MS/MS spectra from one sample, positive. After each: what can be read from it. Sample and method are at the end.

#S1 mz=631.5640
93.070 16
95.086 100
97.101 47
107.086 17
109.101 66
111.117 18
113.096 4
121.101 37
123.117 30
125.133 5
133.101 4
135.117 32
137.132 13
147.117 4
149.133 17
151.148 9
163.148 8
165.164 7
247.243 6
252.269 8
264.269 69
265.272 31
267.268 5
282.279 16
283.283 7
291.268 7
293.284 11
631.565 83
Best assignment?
Best ion formula, uncertain: C41H75O4+. RT = 3603 s.
Peak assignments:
  631.565 = precursor
  293.284 = C20H37O+
  291.268 = C20H35O+
  267.268 = C18H35O+
  247.243 = C18H31+
  165.164 = C12H21+
  163.148 = C12H19+
  151.148 = C11H19+
  149.133 = C11H17+
  147.117 = C11H15+
  137.132 = C10H17+
  135.117 = C10H15+
  133.101 = C10H13+
  125.133 = C9H17+
  123.117 = C9H15+
  121.101 = C9H13+
  113.096 = C7H13O+
  111.117 = C8H15+
  109.101 = C8H13+
  107.086 = C8H11+
  97.101 = C7H13+
  95.086 = C7H11+
  93.070 = C7H9+

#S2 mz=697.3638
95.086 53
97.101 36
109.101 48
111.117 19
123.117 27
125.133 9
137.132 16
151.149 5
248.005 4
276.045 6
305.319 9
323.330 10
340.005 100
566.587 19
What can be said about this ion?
Fragments with one fitting formula: 137.132 C10H17+, 125.133 C9H17+, 123.117 C9H15+, 111.117 C8H15+, 109.101 C8H13+, 97.101 C7H13+, 95.086 C7H11+. RT = 3602 s

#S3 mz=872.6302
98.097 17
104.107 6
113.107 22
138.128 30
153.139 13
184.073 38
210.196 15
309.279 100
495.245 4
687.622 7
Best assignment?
Probably PS 42:2, C48H90NO10P, as [M+H]+. (p = 0.76). RT = 3599 s.
Peak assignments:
  309.279 = C20H37O2+
  184.073 = C5H15NO4P+
  138.128 = C9H16N+
  104.107 = C5H14NO+
  98.097 = C6H12N+

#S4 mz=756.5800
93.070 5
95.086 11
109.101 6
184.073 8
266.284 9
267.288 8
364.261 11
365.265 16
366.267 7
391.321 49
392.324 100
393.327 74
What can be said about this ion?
Fragments with one fitting formula: 109.101 C8H13+, 95.086 C7H11+. RT = 3609 s

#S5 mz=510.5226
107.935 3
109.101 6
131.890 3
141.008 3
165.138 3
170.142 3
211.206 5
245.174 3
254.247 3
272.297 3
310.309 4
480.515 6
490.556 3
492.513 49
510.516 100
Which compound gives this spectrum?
Neutral losses: H2O to 492.513, CH2O to 480.515. Tentative formulas, best first: C33H68NO2+, score 0.96. The first would be C33H67NO2 as [M+H]+. If C33H68NO2+: main product ions: 492.513 C33H66NO+, 480.515 C32H66NO+, 310.309 C20H40NO+, 254.247 C16H32NO+, 211.206 C14H27O+, 109.101 C8H13+. RT = 3616 s

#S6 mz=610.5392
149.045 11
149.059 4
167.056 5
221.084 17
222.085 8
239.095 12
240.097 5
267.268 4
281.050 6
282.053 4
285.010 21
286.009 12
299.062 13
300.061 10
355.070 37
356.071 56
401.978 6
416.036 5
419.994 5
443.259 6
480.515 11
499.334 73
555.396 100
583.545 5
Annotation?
Likely siloxane background ion. A better scan would help confirm this. (p = 0.93). RT = 3613 s

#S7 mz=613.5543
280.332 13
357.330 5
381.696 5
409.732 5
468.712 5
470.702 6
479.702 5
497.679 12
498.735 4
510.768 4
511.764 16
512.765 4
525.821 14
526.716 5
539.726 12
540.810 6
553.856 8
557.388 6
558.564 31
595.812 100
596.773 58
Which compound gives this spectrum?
Likely inorganic or metal-containing ion. (p = 0.65). RT = 3614 s

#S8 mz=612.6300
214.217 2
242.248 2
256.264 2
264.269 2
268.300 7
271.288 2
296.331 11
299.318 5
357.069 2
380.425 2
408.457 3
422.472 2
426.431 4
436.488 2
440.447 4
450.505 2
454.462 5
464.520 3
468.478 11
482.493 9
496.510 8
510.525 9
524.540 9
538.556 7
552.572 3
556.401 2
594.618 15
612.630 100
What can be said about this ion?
Tentative formulas, best first: C39H82NO3+, score 0.77. The first would be C39H81NO3 as [M+H]+. If C39H82NO3+: fragments: 594.618 C39H80NO2+, 552.572 C36H74NO2+, 538.556 C35H72NO2+, 524.540 C34H70NO2+, 510.525 C33H68NO2+, 496.510 C32H66NO2+, 482.493 C31H64NO2+, 468.478 C30H62NO2+, 464.520 C32H66N+, 454.462 C29H60NO2+, 450.505 C31H64N+, 440.447 C28H58NO2+, 436.488 C30H62N+, 426.431 C27H56NO2+, 422.472 C29H60N+, 408.457 C28H58N+, 380.425 C26H54N+, 296.331 C20H42N+, 268.300 C18H38N+, 264.269 C18H34N+, 256.264 C16H34NO+, 242.248 C15H32NO+, 214.217 C13H28NO+. RT = 3608 s

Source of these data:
Sample origin: Homo sapiens
Acquired on: LTQ Orbitrap Velos
Study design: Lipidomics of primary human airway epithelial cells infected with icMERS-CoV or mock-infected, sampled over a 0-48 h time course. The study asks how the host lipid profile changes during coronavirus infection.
Treatment: icMERS-CoV infection
Method: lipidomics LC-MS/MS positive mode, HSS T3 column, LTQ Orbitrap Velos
Material: primary human airway epithelial cells
Time: 12 h
Project: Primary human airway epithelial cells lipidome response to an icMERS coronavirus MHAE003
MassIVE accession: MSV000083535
